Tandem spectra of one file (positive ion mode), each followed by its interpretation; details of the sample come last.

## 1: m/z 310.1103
(293.0835, 999)[C15H17O4S+ loss of NH3] (156.9952, 599)[C6H5O3S+] (251.0368, 288)[C12H11O4S+ loss of C3H9N] (294.0870, 86) (109.0283, 62)[C6H5O2+]
(121.0396, 43)
Assignment: [M+NH4]+ of C15H16O4S; best candidate, uncertain: 4-((4-Isopropoxyphenyl)sulfonyl)phenol, CC(C)Oc1ccc(S(=O)(=O)c2ccc(O)cc2)cc1. (p = 0.60). Elutes at 623 s.
Chance of each structure for C15H16O4S [M+NH4]+: 4-((4-Isopropoxyphenyl)sulfonyl)phenol, CC(C)Oc1ccc(S(=O)(=O)c2ccc(O)cc2)cc1: 0.60 | none of these: 0.40

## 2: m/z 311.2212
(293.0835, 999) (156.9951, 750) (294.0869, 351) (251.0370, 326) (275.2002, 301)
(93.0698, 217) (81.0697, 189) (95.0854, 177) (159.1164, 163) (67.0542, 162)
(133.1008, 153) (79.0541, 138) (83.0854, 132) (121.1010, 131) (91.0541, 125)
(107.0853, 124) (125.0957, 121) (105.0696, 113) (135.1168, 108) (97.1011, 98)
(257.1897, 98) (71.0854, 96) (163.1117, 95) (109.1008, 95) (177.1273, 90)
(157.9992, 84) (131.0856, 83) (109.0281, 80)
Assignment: The ion is C18H31O4+. Some main peaks are unassigned, so the spectrum may be mixed. Elutes at 630 s.

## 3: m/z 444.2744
(398.2684, 999)[C25H36NO3+ loss of CH2O2] (124.0391, 728)[C6H6NO2+] (142.0497, 428)[C6H8NO3+] (126.0550, 379)[C6H8NO2+] (95.0852, 303)[C7H11+]
(255.2089, 289)[C19H27+] (121.1008, 284)[C9H13+] (173.1322, 281)[C13H17+] (444.2737, 264)[C26H38NO5+ precursor] (123.1169, 233)[C9H15+]
(316.1909, 223)[C19H26NO3+] (426.2640, 201)[C26H36NO4+ loss of H2O] (380.2581, 184)[C25H34NO2+ loss of CH2O2 + H2O] (109.1011, 170)[C8H13+] (290.1737, 163)[C17H24NO3+]
(144.0652, 157)[C6H10NO3+] (302.1743, 140)[C18H24NO3+] (328.1883, 135)[C20H26NO3+] (81.0696, 132)[C6H9+] (147.1168, 123)[C11H15+]
(163.1483, 77)[C12H19+] (133.1008, 75)[C10H13+] (399.2709, 73) (135.1163, 72)[C10H15+] (175.1475, 70)[C13H19+]
(278.1732, 67)[C16H24NO3+] (194.1178, 63)[C11H16NO2+] (107.0858, 60)[C8H11+]
Assignment: [M+H]+ of C26H37NO5; best candidate, uncertain: CC(C)C1=CC23CCC4C(C)(C(=O)O)CCCC4(C)C2CC1C1C(=O)N(CCO)C(=O)C13. (p = 0.51). Elutes at 632 s.
Chance of each structure for C26H37NO5 [M+H]+: CC(C)C1=CC23CCC4C(C)(C(=O)O)CCCC4(C)C2CC1C1C(=O)N(CCO)C(=O)C13: 0.51 | none of these: 0.49

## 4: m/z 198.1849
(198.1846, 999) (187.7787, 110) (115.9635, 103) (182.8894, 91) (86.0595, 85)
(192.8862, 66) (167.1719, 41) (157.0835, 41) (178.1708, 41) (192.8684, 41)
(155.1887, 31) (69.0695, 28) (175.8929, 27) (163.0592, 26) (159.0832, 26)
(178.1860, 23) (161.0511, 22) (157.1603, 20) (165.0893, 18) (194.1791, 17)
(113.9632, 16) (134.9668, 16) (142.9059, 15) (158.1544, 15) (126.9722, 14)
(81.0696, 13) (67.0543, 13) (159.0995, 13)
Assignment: Best ion formula, uncertain: C12H24NO+. The call may need more than this one scan. Elutes at 630 s.

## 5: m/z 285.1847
(201.0542, 999) (285.1840, 584)[C19H25O2+ precursor] (171.0801, 489)[C12H11O+] (227.1428, 441)[C16H19O+ loss of C3H6O] (267.1736, 306)[C19H23O+ loss of H2O]
(229.1222, 224)[C15H17O2+ loss of C4H8] (186.2217, 199) (249.1853, 183) (225.1267, 174)[C16H17O+ loss of C3H8O] (59.0491, 169)[C3H7O+]
(109.1009, 165)[C8H13+] (81.0697, 155)[C6H9+] (145.1011, 150)[C11H13+] (99.0438, 141)[C5H7O2+] (133.1009, 140)[C10H13+]
(95.0853, 128)[C7H11+] (267.1945, 97) (135.0439, 77)[C8H7O2+] (105.0696, 67)[C8H9+] (75.0260, 64)
(71.0853, 59)[C5H11+] (151.1115, 59)[C10H15O+] (203.1792, 58)[C15H23+ loss of C4H2O2] (211.1111, 56)[C15H15O+ loss of C4H10O] (173.1303, 54)
(226.1316, 51) (161.0961, 49)[C11H13O+] (57.0337, 48)[C3H5O+]
Assignment: The ion is C19H25O2+. (p = 1.00). Elutes at 628 s.
Chance of each structure for C19H24O2 [M+H]+: Methyltrienolone, CC1(O)CCC2C3CCC4=CC(=O)CCC4=C3C=CC21C: 0.16 | Androsta-4,6-diene-3,17-dione, CC12CCC3C(C=CC4=CC(=O)CCC43C)C1CCC2=O: 0.04 | none of these: 0.80

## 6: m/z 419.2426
(327.2310, 999)[C22H31O2+ loss of C2H4O4] (355.2259, 918)[C23H31O3+ loss of CH2O2 + H2O] (309.2205, 382)[C22H29O+] (135.1166, 352)[C10H15+] (281.2261, 222)[C21H29+]
(121.1009, 211)[C9H13+] (337.2141, 169)[C23H29O2+ loss of CH6O4] (373.2364, 161)[C23H33O4+ loss of CH2O2] (95.0855, 159)[C7H11+] (356.2284, 140)
(107.0854, 127)[C8H11+] (109.1009, 126)[C8H13+] (273.1486, 114)[C17H21O3+] (328.2342, 110) (173.1324, 107)[C13H17+]
(219.1379, 94)[C14H19O2+] (195.1225, 91)[C8H19O5+] (89.0594, 84) (193.1222, 78)[C12H17O2+] (149.1323, 75)[C11H17+]
(133.1009, 75)[C10H13+] (147.1166, 69)[C11H15+] (175.1482, 65)[C13H19+] (119.0853, 64)[C9H11+] (159.1165, 58)[C12H15+]
(93.0696, 57)[C7H9+] (161.1323, 56)[C12H17+] (285.1482, 52)[C18H21O3+]
Assignment: [M+H]+ of C24H34O6; best candidate, uncertain: CC(C)C1=CC23CCC4C(C)(C(=O)O)CCCC4(C)C2CC1C(C(=O)O)C3C(=O)O. (p = 0.55). Elutes at 624 s.
Chance of each structure for C24H34O6 [M+H]+: CC(C)C1=CC23CCC4C(C)(C(=O)O)CCCC4(C)C2CC1C(C(=O)O)C3C(=O)O: 0.55 | CC(C)C12C=C3C(CC4C(C)(C(=O)O)CCCC4(C)C3CC1)C(C(=O)O)C2C(=O)O: 0.07 | CC(C)C1=CC23CCC4C(C)(C(=O)O)CCCC4(C)C2CC1C(OC=O)C3OC=O: 0.05 | CC(C)C1=CC23CCC4C(C)(C(=O)O)CCCC4(C)C2CC1C(OC=O)C3C(=O)O: 0.05 | none of these: 0.28

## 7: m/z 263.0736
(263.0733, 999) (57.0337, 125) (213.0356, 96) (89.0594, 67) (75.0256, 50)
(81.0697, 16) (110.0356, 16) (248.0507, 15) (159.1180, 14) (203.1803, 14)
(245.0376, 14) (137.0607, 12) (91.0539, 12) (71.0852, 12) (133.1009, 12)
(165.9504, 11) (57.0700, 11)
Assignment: Ranked ion formulas (unconfirmed): C14H15O3S+ 0.84. If C14H15O3S+: peaks explained: 213.0356 C13H9OS+, 159.1180 C12H15+, 137.0607 C8H9O2+, 133.1009 C10H13+, 91.0539 C7H7+, 81.0697 C6H9+, 75.0256 C3H7S+, 57.0700 C4H9+, 57.0337 C3H5O+. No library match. Elutes at 626 s.

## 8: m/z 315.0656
(147.0802, 999)[C10H11O+] (269.1896, 486) (149.0598, 382)[C9H9O2+] (91.0541, 376)[C7H7+] (95.0855, 375)[C7H11+]
(81.0698, 333)[C6H9+] (251.1801, 223) (92.0575, 221) (109.1011, 220)[C8H13+] (187.1123, 197)[C13H15O+]
(67.0543, 181)[C5H7+] (209.1329, 178) (227.1423, 167) (93.0697, 161)[C7H9+] (149.0233, 155)[C8H5O3+]
(297.1849, 152) (121.1011, 145)[C9H13+] (107.0490, 95)[C7H7O+] (213.1272, 84) (133.1012, 83)[C10H13+]
(119.0855, 80)[C9H11+] (159.1170, 77)[C12H15+] (211.1478, 74) (107.0855, 72)[C8H11+] (135.1164, 70)
(147.1162, 68)[C11H15+] (279.1958, 65) (69.0697, 64)[C5H9+]
Assignment: [M+Na]+ of C15H16O4S, probably 4-((4-Isopropoxyphenyl)sulfonyl)phenol, CC(C)Oc1ccc(S(=O)(=O)c2ccc(O)cc2)cc1. Another ion of the same compound would help confirm this. (p = 0.85). Elutes at 625 s.

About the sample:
Organisms in the study include: Bacteria, Fungi
Acquired on: Q Exactive Plus
Preparation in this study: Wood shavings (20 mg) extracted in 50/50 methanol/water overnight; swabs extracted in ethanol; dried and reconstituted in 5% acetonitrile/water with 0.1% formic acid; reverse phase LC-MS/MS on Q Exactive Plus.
Sample metadata: method: reverse phase LC-MS/MS, Q Exactive Plus; material: wood shavings extract; extract: 50% methanol soak
Study: Chemical composition of material extractives influences microbial growth and dynamics on wetted wood materials
